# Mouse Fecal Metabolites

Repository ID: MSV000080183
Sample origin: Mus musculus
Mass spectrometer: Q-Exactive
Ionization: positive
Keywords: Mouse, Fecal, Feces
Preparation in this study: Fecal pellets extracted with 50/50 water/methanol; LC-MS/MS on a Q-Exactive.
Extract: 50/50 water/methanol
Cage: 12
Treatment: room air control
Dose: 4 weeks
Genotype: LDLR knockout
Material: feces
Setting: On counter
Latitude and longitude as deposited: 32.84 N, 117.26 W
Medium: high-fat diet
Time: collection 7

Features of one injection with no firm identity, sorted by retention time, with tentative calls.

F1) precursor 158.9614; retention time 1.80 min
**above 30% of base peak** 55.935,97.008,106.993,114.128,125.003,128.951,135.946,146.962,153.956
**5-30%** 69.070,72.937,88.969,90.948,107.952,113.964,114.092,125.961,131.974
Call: Reads as inorganic or metal-containing ion. (p = 0.80)

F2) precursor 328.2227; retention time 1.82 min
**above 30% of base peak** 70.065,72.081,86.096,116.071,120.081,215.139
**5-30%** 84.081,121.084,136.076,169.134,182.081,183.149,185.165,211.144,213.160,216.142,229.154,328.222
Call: Ion C16H30N3O4+, likely [M+H]+ of C16H29N3O4; structure open. Class: Carboxylic acids and derivatives. (p = 1.00).
Structure candidates for C16H29N3O4 [M+H]+, most likely first: Ile-Val-Pro, CCC(C)C(N)C(=O)NC(C(=O)N1CCCC1C(=O)O)C(C)C: 9% | Ile-Pro-Val, CCC(C)C(N)C(=O)N1CCCC1C(=O)NC(C(=O)O)C(C)C: 7% | Val-Ile-Pro, CCC(C)C(NC(=O)C(N)C(C)C)C(=O)N1CCCC1C(=O)O: 3% | other: 81%

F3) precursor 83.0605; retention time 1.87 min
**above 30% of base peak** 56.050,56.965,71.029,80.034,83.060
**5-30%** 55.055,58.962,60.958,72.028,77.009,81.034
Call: Mass differences fit HCN to 56.050. The ion is C4H7N2+. This scan alone may not settle the call. Much of the strong signal is not assigned to this ion.

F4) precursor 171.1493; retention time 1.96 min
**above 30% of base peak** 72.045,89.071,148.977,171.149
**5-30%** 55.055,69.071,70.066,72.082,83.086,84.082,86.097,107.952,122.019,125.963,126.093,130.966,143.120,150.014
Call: Tentatively 3-Cyclohexyl-1,1-dimethylurea, CN(C)C(=O)NC1CCCCC1 (C9H18N2O, [M+H]+). (p = 0.61).
Structure candidates for C9H18N2O [M+H]+, most likely first: 3-Cyclohexyl-1,1-dimethylurea, CN(C)C(=O)NC1CCCCC1: 61% | other: 39%

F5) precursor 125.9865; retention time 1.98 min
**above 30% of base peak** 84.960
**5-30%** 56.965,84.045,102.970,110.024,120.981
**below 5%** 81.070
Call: Likely calcium adduct ion: CaC3H4NO2+. (p = 0.65)

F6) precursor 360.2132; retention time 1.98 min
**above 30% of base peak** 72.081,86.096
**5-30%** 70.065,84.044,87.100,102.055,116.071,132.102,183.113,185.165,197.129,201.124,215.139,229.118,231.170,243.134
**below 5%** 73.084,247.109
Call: Mass differences fit C5H7NO3 to 231.170. Ion C16H30N3O6+, likely [M+H]+ of C16H29N3O6; structure open. (p = 1.00).
Structure candidates for C16H29N3O6 [M+H]+, most likely first: Val-Glu-Ile, CCC(C)C(NC(=O)C(CCC(=O)O)NC(=O)C(N)C(C)C)C(=O)O: 7% | Glu-Val-Ile, CCC(C)C(NC(=O)C(NC(=O)C(N)CCC(=O)O)C(C)C)C(=O)O: 3% | other: 90%

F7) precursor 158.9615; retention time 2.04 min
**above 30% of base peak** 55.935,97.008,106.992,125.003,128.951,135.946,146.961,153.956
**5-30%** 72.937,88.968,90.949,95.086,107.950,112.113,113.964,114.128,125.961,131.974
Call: Reads as inorganic or metal-containing ion. (p = 0.80)

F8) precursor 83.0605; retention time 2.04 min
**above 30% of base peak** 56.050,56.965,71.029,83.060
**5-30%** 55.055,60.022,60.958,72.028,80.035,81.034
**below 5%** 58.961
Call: Mass differences fit HCN to 56.050. The ion is C4H7N2+. This scan alone may not settle the call. Much of the strong signal is not assigned to this ion.

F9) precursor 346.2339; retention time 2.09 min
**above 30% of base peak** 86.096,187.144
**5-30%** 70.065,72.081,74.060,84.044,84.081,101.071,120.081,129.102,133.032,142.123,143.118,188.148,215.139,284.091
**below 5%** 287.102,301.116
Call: Tentatively Thr-Leu-Ile, CCC(C)C(NC(=O)C(CC(C)C)NC(=O)C(N)C(C)O)C(=O)O or a related isomer (C16H31N3O5, [M+H]+). Class: Polypeptides. (p = 0.52).
Structure candidates for C16H31N3O5 [M+H]+, most likely first: Thr-Ile-Ile, CCC(C)C(NC(=O)C(NC(=O)C(N)C(C)O)C(C)CC)C(=O)O: 13% | Thr-Ile-Leu, CCC(C)C(NC(=O)C(N)C(C)O)C(=O)NC(CC(C)C)C(=O)O: 7% | Thr-Leu-Ile, CCC(C)C(NC(=O)C(CC(C)C)NC(=O)C(N)C(C)O)C(=O)O: 5% | other: 75%

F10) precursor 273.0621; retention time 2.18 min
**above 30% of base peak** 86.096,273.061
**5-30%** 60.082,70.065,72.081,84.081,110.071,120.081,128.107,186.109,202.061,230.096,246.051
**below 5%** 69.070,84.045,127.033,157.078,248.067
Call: Mass differences fit HCN to 246.051. Ion C12H9N4O4+, likely [M+H]+ of C12H8N4O4; structure open.

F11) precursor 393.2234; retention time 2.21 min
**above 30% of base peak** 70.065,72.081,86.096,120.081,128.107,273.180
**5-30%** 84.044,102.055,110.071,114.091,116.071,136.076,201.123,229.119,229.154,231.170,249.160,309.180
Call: Mass differences fit C6H10O5 to 231.170. Fragments with one fitting formula: 120.081 C8H10N+, 86.096 C5H12N+, 70.065 C4H8N+. Often a marker: 120.081 (phenylalanine immonium), 86.096 (leucine or isoleucine immonium), 70.065 (proline immonium); isomers are possible. Tentative formulas, best first: C17H33N2O8+ 0.17. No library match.

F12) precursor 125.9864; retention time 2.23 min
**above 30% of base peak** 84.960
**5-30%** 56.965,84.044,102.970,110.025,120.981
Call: Likely calcium adduct ion: CaC3H4NO2+. (p = 0.65)

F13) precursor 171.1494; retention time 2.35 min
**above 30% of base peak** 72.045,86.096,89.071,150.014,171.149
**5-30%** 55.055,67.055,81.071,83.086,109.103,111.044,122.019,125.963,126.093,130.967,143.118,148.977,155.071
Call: Mass differences fit C2H4 to 143.118. Ion C9H19N2O+, likely [M+H]+ of C9H18N2O; structure open. This scan alone may not settle the call. (p = 0.91)

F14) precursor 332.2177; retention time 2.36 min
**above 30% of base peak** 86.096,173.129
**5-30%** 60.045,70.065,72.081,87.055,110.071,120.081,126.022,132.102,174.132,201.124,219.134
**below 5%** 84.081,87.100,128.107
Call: Tentatively Ser-Ile-Leu, CCC(C)C(NC(=O)C(N)CO)C(=O)NC(CC(C)C)C(=O)O or a related isomer (C15H29N3O5, [M+H]+). Class: Carboxylic acids and derivatives. (p = 0.51)

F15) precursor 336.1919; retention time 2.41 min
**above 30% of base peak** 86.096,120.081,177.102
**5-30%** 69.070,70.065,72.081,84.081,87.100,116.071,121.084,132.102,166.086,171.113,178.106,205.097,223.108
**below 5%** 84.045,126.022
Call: Tentatively Leu-Gly-Phe, CC(C)CC(N)C(=O)NCC(=O)NC(Cc1ccccc1)C(=O)O or a related isomer (C17H25N3O4, [M+H]+). (p = 0.51).
Structure candidates for C17H25N3O4 [M+H]+, most likely first: Leu-Gly-Phe, CC(C)CC(N)C(=O)NCC(=O)NC(Cc1ccccc1)C(=O)O: 15% | Ile-Gly-Phe, CCC(C)C(N)C(=O)NCC(=O)NC(Cc1ccccc1)C(=O)O: 6% | Gly-Leu-Phe, CC(C)CC(NC(=O)CN)C(=O)NC(Cc1ccccc1)C(=O)O: 5% | other: 74%

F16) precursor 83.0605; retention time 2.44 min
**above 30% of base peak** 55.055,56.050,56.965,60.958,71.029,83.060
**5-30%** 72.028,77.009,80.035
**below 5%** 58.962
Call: Mass differences fit HCN to 56.050. The ion is C4H7N2+. This scan alone may not settle the call. Much of the strong signal is not assigned to this ion.

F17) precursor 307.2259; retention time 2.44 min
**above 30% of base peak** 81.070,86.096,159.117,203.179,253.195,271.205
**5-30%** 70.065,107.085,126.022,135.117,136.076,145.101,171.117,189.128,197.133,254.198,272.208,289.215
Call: Mass differences fit H2O to 289.215, 2 H2O to 271.205, 3 H2O to 253.195. Fragments with one fitting formula: 159.117 C12H15+, 86.096 C5H12N+, 81.070 C6H9+. Often a marker: 86.096 (leucine or isoleucine immonium); isomers are possible. No confident formula. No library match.

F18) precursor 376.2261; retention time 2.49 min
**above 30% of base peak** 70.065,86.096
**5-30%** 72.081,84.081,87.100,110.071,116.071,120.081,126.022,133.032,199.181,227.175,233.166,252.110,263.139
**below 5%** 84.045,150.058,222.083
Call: Tentatively Leu-Ile-Met, CCC(C)C(NC(=O)C(N)CC(C)C)C(=O)NC(CCSC)C(=O)O or a related isomer (C17H33N3O4S, [M+H]+). (p = 0.52)

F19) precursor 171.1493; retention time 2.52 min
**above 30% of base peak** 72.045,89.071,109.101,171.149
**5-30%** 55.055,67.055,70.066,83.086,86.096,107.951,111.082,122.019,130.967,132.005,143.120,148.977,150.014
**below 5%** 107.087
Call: Tentatively 3-Cyclohexyl-1,1-dimethylurea, CN(C)C(=O)NC1CCCCC1 (C9H18N2O, [M+H]+). (p = 0.61).
Structure candidates for C9H18N2O [M+H]+, most likely first: 3-Cyclohexyl-1,1-dimethylurea, CN(C)C(=O)NC1CCCCC1: 61% | other: 39%

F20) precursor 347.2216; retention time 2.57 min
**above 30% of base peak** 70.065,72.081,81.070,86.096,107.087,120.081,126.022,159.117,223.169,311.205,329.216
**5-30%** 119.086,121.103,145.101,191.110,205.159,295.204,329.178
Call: Fragments with one fitting formula: 107.087 C8H11+, 86.096 C5H12N+, 70.065 C4H8N+. Often a marker: 86.096 (leucine or isoleucine immonium), 70.065 (proline immonium); isomers are possible. No confident formula. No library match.

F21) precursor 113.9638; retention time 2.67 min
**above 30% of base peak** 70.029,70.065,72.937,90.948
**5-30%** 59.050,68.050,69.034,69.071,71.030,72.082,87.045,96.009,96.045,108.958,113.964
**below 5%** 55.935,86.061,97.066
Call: Likely iron adduct ion: FeC2H4NO+. (p = 0.97)

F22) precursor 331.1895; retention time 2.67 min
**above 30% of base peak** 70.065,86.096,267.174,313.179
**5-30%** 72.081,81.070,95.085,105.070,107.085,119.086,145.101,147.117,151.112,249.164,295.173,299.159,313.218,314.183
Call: Mass differences fit H2O to 313.179, CH2O2 + H2O to 267.174. Fragments with one fitting formula: 86.096 C5H12N+, 81.070 C6H9+, 70.065 C4H8N+. Often a marker: 86.096 (leucine or isoleucine immonium), 70.065 (proline immonium); isomers are possible. No confident formula. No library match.

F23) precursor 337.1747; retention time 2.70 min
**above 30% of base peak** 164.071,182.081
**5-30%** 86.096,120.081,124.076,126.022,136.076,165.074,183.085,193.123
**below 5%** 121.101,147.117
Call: Ion C17H25N2O5+, likely [M+H]+ of C17H24N2O5; structure open. This scan alone may not settle the call. (p = 0.78)

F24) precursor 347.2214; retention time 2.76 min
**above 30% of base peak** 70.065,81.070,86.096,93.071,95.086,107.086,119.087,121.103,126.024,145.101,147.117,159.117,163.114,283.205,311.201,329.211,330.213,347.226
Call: Mass differences fit H2O to 329.211, 2 H2O to 311.201, CH2O2 + H2O to 283.205. Fragments with one fitting formula: 145.101 C11H13+, 107.086 C8H11+, 86.096 C5H12N+. Often a marker: 86.096 (leucine or isoleucine immonium); isomers are possible. No confident formula. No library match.

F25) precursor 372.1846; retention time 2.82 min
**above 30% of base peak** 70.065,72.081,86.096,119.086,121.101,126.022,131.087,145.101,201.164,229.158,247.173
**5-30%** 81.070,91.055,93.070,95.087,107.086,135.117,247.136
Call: A weak lead: FA 16:4;O amide of taurine, C18H29NO5S, [M+H]+. (p = 0.65)
